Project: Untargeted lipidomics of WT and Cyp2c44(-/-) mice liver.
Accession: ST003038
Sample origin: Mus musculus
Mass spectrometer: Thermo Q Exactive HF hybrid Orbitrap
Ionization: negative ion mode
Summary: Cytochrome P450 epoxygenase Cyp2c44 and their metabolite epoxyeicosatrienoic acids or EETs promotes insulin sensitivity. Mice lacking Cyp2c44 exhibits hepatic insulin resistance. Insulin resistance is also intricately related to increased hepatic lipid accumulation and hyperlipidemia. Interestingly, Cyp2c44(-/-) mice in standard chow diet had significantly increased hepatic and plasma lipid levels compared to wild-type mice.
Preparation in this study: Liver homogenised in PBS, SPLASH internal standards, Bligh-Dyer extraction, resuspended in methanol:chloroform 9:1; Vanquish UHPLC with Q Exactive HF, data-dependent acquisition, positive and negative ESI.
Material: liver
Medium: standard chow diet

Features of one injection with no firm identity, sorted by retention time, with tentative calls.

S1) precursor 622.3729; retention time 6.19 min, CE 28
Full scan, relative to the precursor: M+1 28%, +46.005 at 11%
61.9882/64 78.9588/44[O3P-] 99.0091/1000[C4H3O3-] 101.0246/52[C4H5O3-] 122.9859/75[C2H4O4P-] 131.0353/277[C5H7O4-] 152.9965/46[C3H6O5P-] 283.2649/452[C18H35O2-] 563.3004/78[C27H48O10P-] 622.3724/363[precursor]
Call: Tentatively the lipid PC 22:1;O2 (C30H58NO10P, [M-H]-).

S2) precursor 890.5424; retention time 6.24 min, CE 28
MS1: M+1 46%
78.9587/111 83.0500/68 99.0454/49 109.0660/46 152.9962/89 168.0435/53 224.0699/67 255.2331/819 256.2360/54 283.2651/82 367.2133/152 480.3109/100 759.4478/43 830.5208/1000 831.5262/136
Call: Neutral losses: C2H4O2 to 830.5208. Fragments with one fitting formula: 83.0500 C5H7O-. No formula scored well. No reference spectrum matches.

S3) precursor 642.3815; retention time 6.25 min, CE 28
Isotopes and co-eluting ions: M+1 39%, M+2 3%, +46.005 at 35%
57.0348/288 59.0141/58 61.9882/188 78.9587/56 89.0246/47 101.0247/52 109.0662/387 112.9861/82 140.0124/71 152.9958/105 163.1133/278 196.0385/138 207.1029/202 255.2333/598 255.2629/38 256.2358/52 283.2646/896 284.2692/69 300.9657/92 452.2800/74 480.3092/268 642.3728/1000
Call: Fragments with one fitting formula: 163.1133 C11H15O-, 109.0662 C7H9O-, 101.0247 C4H5O3-, 89.0246 C3H5O3-, 59.0141 C2H3O2-, 57.0348 C3H5O-. Candidate ion formulas, none certain: C30H61NO9PS- (score 0.09, explains 90%). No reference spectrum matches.

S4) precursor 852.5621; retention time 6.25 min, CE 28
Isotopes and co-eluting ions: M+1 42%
78.9588/144[O3P-] 112.9857/56 152.9959/84[C3H6O5P-] 168.0435/65[C4H11NO4P-] 171.1028/228[C9H15O3-] 196.0383/67[C5H11NO5P-] 211.1345/149[C12H19O3-] 229.1441/83[C12H21O4-] 255.2335/763[C16H31O2-] 256.2360/59 281.2489/388[C18H33O2-] 282.2517/48 283.2645/67[C18H35O2-] 300.9742/87 329.2347/792[C18H33O5-] 330.2373/71 391.2177/59 721.4633/92 792.5411/1000[C41H79NO11P-] 792.7086/46 793.5458/177
Call: Tentatively the lipid PC 34:1;O3 (C42H82NO11P, [M+HCOO]-).

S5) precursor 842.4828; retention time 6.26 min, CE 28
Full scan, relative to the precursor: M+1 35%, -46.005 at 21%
61.9883/107 78.9588/182[O3P-] 83.0502/44[C5H7O-] 87.0091/54[C3H3O3-] 87.0448/41[C4H7O2-] 95.0506/75[C6H7O-] 97.0661/50[C6H9O-] 99.0454/42[C5H7O2-] 109.0662/45[C7H9O-] 112.9864/53 121.0659/46[C8H9O-] 140.0122/122[C2H7NO4P-] 152.9962/125[C3H6O5P-] 196.0380/141[C5H11NO5P-] 255.2334/1000[C16H31O2-] 256.2372/103 281.2494/187[C18H33O2-] 283.2646/182[C18H35O2-] 300.9545/51 452.2779/105[C21H43NO7P-] 699.4415/43[C41H64O7P-] 782.4946/345 824.4727/78[C43H71NO12P-] 842.4842/811[precursor]
Call: Tentative composition C43H73NO13P-.

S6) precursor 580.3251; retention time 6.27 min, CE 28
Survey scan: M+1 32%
89.0245/42[C3H5O3-] 117.0197/97[C4H5O4-] 196.0384/93[C5H11NO5P-] 283.2647/1000[C18H35O2-] 284.2690/59 480.3100/544[C23H47NO7P-] 580.3182/56
Call: Tentatively the lipid PE 22:1;O2 (C27H52NO10P, [M-H]-).

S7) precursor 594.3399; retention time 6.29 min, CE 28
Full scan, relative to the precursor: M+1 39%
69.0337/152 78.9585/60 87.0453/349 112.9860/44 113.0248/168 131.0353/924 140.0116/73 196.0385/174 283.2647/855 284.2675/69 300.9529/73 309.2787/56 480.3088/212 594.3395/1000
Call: Fragments with one fitting formula: 131.0353 C5H7O4-, 113.0248 C5H5O3-, 87.0453 C4H7O2-. Commonly read as 113.0248 (hexuronic acid or hexose fragment), though other structures fit. Candidate ion formulas, none certain: C30H48N3O9- (score 0.40, explains 78%). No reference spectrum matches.

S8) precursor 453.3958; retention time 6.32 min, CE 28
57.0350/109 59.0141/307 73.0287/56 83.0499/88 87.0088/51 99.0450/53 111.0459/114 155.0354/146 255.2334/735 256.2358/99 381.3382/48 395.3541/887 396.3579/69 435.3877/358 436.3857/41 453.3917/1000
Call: Fragments with one fitting formula: 155.0354 C7H7O4-, 111.0459 C6H7O2-, 99.0450 C5H7O2-, 87.0088 C3H3O3-, 59.0141 C2H3O2-, 57.0350 C3H5O-. No formula scored well. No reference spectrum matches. The spectrum may be mixed.

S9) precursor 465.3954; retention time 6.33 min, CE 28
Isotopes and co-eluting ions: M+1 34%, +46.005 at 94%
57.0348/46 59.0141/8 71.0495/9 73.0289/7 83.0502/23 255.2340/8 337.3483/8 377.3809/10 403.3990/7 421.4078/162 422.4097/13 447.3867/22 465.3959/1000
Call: Ion C29H53O4-, likely [M-H]- of C29H54O4; structure open.

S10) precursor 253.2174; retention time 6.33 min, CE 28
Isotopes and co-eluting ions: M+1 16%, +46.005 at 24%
57.0348/10[C3H5O-] 87.0082/6 165.1275/5 200.7986/5 209.0824/7 209.1198/9 209.1547/26[C13H21O2-] 253.2175/1000[precursor]
Call: Ion C16H29O2-, likely [M-H]- of C16H30O2; structure open.

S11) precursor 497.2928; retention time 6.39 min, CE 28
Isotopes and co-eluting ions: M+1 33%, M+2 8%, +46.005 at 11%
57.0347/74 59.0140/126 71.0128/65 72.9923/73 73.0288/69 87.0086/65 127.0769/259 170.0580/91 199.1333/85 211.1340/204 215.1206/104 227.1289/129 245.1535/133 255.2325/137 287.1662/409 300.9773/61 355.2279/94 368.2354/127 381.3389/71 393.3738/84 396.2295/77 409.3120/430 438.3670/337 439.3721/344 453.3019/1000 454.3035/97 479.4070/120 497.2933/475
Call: Neutral losses: CO2 to 453.3019. Fragments with one fitting formula: 127.0769 C7H11O2-, 87.0086 C3H3O3-, 59.0140 C2H3O2-, 57.0347 C3H5O-. Candidate ion formulas, none certain: C30H41O6- (score 0.15, explains 61%). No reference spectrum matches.

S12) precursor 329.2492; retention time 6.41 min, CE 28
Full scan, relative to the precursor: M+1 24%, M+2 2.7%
57.0346/6[C3H5O-] 59.0141/54[C2H3O2-] 83.0499/10[C5H7O-] 87.0088/15 99.0452/7[C5H7O2-] 143.0710/7 180.9543/5 198.9488/5 212.9674/17 212.9923/12 221.1547/6[C14H21O2-] 231.2116/15[C17H27-] 251.2031/8 257.2285/6[C19H29-] 285.2596/78[C21H33-] 286.2628/6 300.9510/9 300.9865/11 311.2355/8 329.2493/1000[precursor]
Call: Tentatively the lipid FA 22:5 (C22H34O2, [M-H]-).

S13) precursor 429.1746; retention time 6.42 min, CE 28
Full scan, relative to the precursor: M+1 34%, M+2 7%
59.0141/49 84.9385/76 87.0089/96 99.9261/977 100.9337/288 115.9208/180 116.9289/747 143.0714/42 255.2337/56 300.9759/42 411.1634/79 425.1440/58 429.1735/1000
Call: Fragments with one fitting formula: 87.0089 C3H3O3-, 59.0141 C2H3O2-. No formula scored well. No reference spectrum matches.

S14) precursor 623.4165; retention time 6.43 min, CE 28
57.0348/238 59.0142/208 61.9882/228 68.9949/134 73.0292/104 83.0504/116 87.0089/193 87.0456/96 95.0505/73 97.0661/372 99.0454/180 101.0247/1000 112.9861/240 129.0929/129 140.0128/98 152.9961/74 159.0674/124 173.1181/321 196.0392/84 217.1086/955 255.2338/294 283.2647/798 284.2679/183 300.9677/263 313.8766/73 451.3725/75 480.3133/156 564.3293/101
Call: Fragments with one fitting formula: 129.0929 C7H13O2-, 101.0247 C4H5O3-, 99.0454 C5H7O2-, 97.0661 C6H9O-, 95.0505 C6H7O-, 87.0456 C4H7O2-, 87.0089 C3H3O3-, 83.0504 C5H7O-, 73.0292 C3H5O2-, 59.0142 C2H3O2-, 57.0348 C3H5O-. No formula scored well. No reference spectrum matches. The spectrum may be mixed.

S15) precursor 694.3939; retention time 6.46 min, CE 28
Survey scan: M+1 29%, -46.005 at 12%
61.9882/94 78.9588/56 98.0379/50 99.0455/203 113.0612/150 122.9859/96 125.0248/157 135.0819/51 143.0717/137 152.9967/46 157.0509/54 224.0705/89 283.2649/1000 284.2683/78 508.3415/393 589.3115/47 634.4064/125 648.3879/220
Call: Neutral losses: CH2O2 to 648.3879. Fragments with one fitting formula: 157.0509 C7H9O4-, 143.0717 C7H11O3-, 135.0819 C9H11O-, 125.0248 C6H5O3-, 113.0612 C6H9O2-, 99.0455 C5H7O2-. No formula scored well. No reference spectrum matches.
